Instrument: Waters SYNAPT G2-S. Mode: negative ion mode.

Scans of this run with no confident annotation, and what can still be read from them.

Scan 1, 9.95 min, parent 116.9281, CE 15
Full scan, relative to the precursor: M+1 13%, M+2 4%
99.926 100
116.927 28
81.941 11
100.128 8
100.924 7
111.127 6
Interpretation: Likely inorganic or metal-containing ion. A better scan would help confirm this.

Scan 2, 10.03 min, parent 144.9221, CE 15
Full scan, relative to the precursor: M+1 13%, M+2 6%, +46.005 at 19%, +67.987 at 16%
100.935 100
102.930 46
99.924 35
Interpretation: Likely inorganic or metal-containing ion. A better scan would help confirm this.

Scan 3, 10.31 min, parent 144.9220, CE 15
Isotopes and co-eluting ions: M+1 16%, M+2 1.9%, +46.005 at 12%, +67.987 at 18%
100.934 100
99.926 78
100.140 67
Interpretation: Likely metal adduct ion. A better scan would help confirm this.

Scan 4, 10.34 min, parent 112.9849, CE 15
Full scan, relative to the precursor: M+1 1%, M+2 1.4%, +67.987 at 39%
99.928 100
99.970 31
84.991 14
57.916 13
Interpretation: Ion formula probably C2F3O2-. Some main peaks are unassigned, so the spectrum may be mixed.

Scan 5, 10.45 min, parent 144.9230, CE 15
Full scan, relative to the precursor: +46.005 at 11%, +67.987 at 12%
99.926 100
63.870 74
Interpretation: Likely metal adduct ion. A better scan would help confirm this.

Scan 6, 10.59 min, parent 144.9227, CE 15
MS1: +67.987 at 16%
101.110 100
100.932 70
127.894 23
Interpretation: Likely inorganic or metal-containing ion. A better scan would help confirm this.

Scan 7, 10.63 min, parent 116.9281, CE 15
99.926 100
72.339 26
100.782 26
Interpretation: Likely inorganic or metal-containing ion. A better scan would help confirm this.

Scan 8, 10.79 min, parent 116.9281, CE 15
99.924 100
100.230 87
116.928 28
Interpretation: Likely inorganic or metal-containing ion. A better scan would help confirm this.

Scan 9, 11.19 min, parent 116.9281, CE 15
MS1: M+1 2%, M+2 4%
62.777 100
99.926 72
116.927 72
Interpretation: Likely inorganic or metal-containing ion. A better scan would help confirm this.

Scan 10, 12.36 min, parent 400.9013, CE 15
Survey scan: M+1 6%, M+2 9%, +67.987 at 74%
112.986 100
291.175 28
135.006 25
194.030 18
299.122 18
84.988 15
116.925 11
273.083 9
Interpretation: Likely inorganic or metal-containing ion. A better scan would help confirm this.

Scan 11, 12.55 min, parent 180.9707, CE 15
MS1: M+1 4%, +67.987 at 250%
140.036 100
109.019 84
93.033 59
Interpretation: Likely inorganic or metal-containing ion. A better scan would help confirm this.

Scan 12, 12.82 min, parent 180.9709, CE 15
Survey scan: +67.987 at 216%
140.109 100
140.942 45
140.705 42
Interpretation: Likely inorganic or metal-containing ion. A better scan would help confirm this.

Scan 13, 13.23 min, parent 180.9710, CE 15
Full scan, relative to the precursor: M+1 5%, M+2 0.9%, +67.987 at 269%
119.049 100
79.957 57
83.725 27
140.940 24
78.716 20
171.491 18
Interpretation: Likely inorganic or metal-containing ion.

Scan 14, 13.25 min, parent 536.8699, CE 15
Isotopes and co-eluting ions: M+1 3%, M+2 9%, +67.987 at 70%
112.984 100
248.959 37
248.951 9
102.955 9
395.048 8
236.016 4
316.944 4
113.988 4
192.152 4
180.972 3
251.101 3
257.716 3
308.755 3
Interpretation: Likely inorganic or metal-containing ion.

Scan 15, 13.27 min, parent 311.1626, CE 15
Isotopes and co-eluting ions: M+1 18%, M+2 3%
183.010 100
311.163 96 C20H23O3- precursor
119.050 14 C8H7O- (C12H16O2 lost)
184.013 9
185.006 7
170.003 3
119.046 2
197.023 2
Interpretation: Ion formula probably C20H23O3-. A better scan would help confirm this.

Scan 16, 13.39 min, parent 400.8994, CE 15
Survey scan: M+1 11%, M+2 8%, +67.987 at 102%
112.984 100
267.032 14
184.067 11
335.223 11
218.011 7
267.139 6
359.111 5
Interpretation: Likely salt cluster ion: C3H8O11F3P2NaK-. A better scan would help confirm this.

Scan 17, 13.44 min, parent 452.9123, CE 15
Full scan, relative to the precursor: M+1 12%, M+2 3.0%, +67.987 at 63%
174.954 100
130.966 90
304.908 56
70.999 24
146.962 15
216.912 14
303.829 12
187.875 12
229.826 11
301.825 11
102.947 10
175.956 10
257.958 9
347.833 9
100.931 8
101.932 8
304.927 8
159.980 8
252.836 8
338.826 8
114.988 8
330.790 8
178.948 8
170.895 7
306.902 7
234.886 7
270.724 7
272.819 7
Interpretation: Likely inorganic or metal-containing ion. A better scan would help confirm this.

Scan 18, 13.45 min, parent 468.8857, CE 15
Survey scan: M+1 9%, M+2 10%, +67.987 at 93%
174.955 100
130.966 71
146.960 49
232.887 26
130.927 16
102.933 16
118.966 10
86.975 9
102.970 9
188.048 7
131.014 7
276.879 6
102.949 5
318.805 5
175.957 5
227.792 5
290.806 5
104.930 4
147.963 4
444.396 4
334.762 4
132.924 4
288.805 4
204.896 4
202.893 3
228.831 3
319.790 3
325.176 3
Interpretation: Likely inorganic or metal-containing ion. A better scan would help confirm this.

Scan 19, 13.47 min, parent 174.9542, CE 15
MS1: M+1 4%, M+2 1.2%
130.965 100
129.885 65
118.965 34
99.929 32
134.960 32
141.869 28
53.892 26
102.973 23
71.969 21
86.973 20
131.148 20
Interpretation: Likely inorganic or metal-containing ion. A better scan would help confirm this.
